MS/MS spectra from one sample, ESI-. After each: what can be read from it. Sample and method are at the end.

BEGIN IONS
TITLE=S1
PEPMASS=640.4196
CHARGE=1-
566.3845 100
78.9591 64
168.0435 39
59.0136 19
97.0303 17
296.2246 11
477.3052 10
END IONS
Ranked ion formulas (unconfirmed): C31H63NO10P- 0.81. Under C31H63NO10P-: peaks explained: 566.3845 C28H57NO8P-, 296.2246 C17H30NO3-, 168.0435 C4H11NO4P-, 97.0303 C5H5O2-, 78.9591 O3P-, 59.0136 C2H3O2-. Observed at 10.0 min. Collision energy 30.

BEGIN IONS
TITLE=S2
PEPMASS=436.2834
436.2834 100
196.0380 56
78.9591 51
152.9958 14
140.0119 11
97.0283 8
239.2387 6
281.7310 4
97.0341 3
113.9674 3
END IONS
A weak lead: LPE O-16:1, C21H44NO6P, [M-H]-. Confidence 0.51. Observed at 9.9 min. Collision energy 30.
Peak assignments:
436.2834 = C21H43NO6P- (precursor)
239.2387 = C16H31O-
196.0380 = C5H11NO5P-
152.9958 = C3H6O5P-
140.0119 = C2H7NO4P-
78.9591 = O3P-

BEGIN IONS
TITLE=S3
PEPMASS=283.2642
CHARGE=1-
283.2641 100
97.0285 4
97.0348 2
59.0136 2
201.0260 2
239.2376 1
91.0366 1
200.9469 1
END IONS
The ion is C18H35O2-. Observed at 10.0 min. Collision energy 30.

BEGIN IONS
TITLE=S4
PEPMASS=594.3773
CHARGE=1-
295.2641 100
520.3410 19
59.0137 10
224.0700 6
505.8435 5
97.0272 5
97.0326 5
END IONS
A weak lead: LPC 19:1, C27H54NO7P, [M+CH3COO]-. Confidence 0.57. Observed at 10.0 min. Collision energy 30.
Peak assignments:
520.3410 = C26H51NO7P- (C3H6O2 lost)
295.2641 = C19H35O2-
224.0700 = C7H15NO5P-
59.0137 = C2H3O2-

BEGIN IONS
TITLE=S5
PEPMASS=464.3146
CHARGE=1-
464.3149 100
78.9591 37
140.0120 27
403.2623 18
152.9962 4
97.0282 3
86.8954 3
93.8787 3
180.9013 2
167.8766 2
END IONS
Probably LPE O-18:1, C23H48NO6P, as [M-H]-. Confidence 0.79. Observed at 10.3 min. Collision energy 30.
Peak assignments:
464.3149 = C23H47NO6P- (precursor)
403.2623 = C21H40O5P- (C2H7NO lost)
152.9962 = C3H6O5P-
140.0120 = C2H7NO4P-
78.9591 = O3P-

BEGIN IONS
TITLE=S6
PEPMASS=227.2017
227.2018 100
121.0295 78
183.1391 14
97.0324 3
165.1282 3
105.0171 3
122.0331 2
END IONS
Likely formula C14H28O2 ([M-H]-, ion C14H27O2-). Observed at 10.0 min. Collision energy 30.

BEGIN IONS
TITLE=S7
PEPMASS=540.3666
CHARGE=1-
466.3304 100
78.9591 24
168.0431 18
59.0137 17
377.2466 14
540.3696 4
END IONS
A weak lead: PC O-16:0, C24H52NO6P, [M+CH3COO]-. Confidence 0.61. Observed at 10.0 min. Collision energy 30.
Peak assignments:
540.3696 = C26H55NO8P- (precursor)
466.3304 = C23H49NO6P- (C3H6O2 lost)
377.2466 = C19H38O5P-
168.0431 = C4H11NO4P-
78.9591 = O3P-
59.0137 = C2H3O2-

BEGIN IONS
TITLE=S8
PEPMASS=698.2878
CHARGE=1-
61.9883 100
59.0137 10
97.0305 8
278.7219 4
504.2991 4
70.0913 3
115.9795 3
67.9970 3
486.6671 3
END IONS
By mass alone: 97.0305 C5H5O2-, 59.0137 C2H3O2-. Observed at 10.2 min. Collision energy 30.

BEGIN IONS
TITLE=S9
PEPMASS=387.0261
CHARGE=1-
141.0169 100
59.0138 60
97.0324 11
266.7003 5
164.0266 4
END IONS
Likely salt cluster ion: C10H15O10Na4-. Confidence 0.85. Observed at 10.3 min. Collision energy 30.

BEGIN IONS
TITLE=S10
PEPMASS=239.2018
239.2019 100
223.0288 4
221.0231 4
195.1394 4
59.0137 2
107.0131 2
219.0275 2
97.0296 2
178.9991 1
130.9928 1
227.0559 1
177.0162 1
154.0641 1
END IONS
Likely formula C15H28O2 ([M-H]-, ion C15H27O2-). Observed at 10.2 min. Collision energy 30.

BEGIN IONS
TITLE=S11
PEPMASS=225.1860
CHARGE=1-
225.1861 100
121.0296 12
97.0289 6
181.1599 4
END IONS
Likely formula C14H26O2 ([M-H]-, ion C14H25O2-). Observed at 9.9 min. Collision energy 30.

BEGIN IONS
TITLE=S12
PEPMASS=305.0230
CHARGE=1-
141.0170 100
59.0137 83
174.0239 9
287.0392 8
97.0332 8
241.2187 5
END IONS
Likely salt cluster ion: C8H12O8Na3-. Confidence 0.96. Observed at 10.3 min. Collision energy 30.

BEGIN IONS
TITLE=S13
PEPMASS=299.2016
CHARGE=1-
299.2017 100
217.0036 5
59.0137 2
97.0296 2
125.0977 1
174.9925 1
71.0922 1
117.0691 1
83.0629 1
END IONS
Best ion formula, uncertain: C20H27O2-. Observed at 10.1 min. Collision energy 30.

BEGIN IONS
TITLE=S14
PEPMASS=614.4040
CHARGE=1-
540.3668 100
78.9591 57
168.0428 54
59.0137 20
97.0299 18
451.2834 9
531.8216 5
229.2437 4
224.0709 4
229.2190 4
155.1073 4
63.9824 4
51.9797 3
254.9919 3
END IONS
Ranked ion formulas (unconfirmed): C29H61NO10P- 0.79. Under C29H61NO10P-: assigned ions: 540.3668 C26H55NO8P-, 451.2834 C22H44O7P-, 168.0428 C4H11NO4P-, 97.0299 C5H5O2-, 78.9591 O3P-, 59.0137 C2H3O2-. Observed at 9.8 min. Collision energy 30.

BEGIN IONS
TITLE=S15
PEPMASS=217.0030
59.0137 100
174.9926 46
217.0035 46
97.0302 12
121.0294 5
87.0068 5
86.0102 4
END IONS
Precursor loses C2H2O to 174.9926. By mass alone: 97.0302 C5H5O2-, 59.0137 C2H3O2-. Ranked ion formulas (unconfirmed): C6H6N2O5P- 0.14; C5H5N4O4S- 0.11. The spectrum may be mixed. Observed at 10.0 min. Collision energy 30.

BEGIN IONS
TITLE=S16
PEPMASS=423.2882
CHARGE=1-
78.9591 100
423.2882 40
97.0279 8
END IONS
A weak lead: LPA O-18:0, C21H45O6P, [M-H]-. Confidence 0.59. Observed at 10.2 min. Collision energy 30.
Peak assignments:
423.2882 = C21H44O6P- (precursor)
78.9591 = O3P-

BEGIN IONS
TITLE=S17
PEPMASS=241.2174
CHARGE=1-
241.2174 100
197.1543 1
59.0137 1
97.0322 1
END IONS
Likely formula C15H30O2 ([M-H]-, ion C15H29O2-). Confidence 0.76. Observed at 10.2 min. Collision energy 30.
Peak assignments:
241.2174 = C15H29O2- (precursor)
197.1543 = C12H21O2- (C3H8 lost)
59.0137 = C2H3O2-

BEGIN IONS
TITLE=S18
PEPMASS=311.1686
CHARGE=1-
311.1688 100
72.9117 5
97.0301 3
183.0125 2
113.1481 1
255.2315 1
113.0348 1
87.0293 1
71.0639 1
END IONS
By mass alone: 113.0348 C4H5N2O2-, 97.0301 C5H5O2-. Observed at 10.0 min. Collision energy 30.

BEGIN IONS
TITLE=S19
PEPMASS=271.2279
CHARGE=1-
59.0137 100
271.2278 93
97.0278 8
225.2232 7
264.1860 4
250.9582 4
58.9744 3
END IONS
Best ion formula, uncertain: C16H31O3-. Confidence 0.83. Observed at 9.9 min. Collision energy 30.
Peak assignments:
271.2278 = C16H31O3- (precursor)
225.2232 = C15H29O- (CH2O2 lost)
59.0137 = C2H3O2-

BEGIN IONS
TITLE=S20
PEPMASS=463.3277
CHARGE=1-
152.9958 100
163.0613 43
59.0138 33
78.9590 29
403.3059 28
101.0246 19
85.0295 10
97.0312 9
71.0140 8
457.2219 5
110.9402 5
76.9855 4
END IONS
Precursor loses C2H4O2 to 403.3059. By mass alone: 101.0246 C4H5O3-, 85.0295 C4H5O2-, 71.0140 C3H3O2-, 59.0138 C2H3O2-. Observed at 10.1 min. Collision energy 30.

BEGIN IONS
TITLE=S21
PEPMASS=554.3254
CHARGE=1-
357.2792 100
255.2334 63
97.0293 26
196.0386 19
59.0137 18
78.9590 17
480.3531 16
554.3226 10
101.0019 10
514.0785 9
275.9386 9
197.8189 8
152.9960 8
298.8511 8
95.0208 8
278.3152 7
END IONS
Probably LPE 24:5, C29H50NO7P, as [M-H]-. Confidence 0.78. The spectrum may be mixed. Observed at 10.3 min. Collision energy 30.
Peak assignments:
554.3226 = C29H49NO7P- (precursor)
357.2792 = C24H37O2-
255.2334 = C16H31O2-
196.0386 = C5H11NO5P-
152.9960 = C3H6O5P-
101.0019 = H6O4P-
97.0293 = C5H5O2-
78.9590 = O3P-
59.0137 = C2H3O2-

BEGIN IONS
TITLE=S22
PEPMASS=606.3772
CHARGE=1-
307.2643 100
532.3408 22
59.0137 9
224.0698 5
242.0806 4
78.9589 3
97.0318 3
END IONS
A weak lead: LPC 20:2, C28H54NO7P, [M+CH3COO]-. Confidence 0.66. Observed at 10.0 min. Collision energy 30.
Peak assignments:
532.3408 = C27H51NO7P- (C3H6O2 lost)
307.2643 = C20H35O2-
224.0698 = C7H15NO5P-
59.0137 = C2H3O2-

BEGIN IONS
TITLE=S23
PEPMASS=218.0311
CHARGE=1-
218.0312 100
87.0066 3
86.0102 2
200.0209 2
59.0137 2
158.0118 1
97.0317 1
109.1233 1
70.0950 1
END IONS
Precursor loses H2O to 200.0209. By mass alone: 59.0137 C2H3O2-. Observed at 10.0 min. Collision energy 30.

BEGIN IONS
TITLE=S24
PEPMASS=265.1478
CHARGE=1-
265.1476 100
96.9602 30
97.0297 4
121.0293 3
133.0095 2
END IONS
Likely Dodecyl sulfate, CCCCCCCCCCCCOS(=O)(=O)O or a close isomer (C12H26O4S, [M-H]-). Likely class: Organic sulfuric acids and derivatives. Confidence 0.74. Observed at 9.8 min. Collision energy 30.
Peak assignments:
265.1476 = C12H25O4S- (precursor)
97.0297 = C5H5O2-
96.9602 = HO4S-
Chance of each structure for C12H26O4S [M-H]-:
Dodecyl sulfate, CCCCCCCCCCCCOS(=O)(=O)O 74%
none of these 26%

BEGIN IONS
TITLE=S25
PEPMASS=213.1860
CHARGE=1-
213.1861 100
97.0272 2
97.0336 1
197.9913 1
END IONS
Likely formula C13H26O2 ([M-H]-, ion C13H25O2-). Observed at 10.0 min. Collision energy 30.

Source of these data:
Organism or sample type: Mus musculus
Instrument: Thermo Q Exactive Plus Orbitrap
Study design: Mouse N2A cells lacking Piezo1 were transfected with an empty tdTomato vector (mock), TMEM120A or TMEM120B. Lipid profiles were compared to test whether TMEM120A changes cellular lipid content, which could explain its inhibition of PIEZO2 channels.
Method: negative ionization, reversed phase lipidomics
Material: Neuro2A cells
Time: 48 hours after transfection
Strain: N2A Piezo1 knockout cell line
Sample metadata: chromatography: Reversed phase; Agilent InfinityLab Poroshell 120 EC-C18 (100 x 3mm,2.7um)
Project: Analysis of lipid profiles of N2A-Pz1-KO cells expressing tdTOMATO-vector (mock), TMEM120A, or TMEM120B
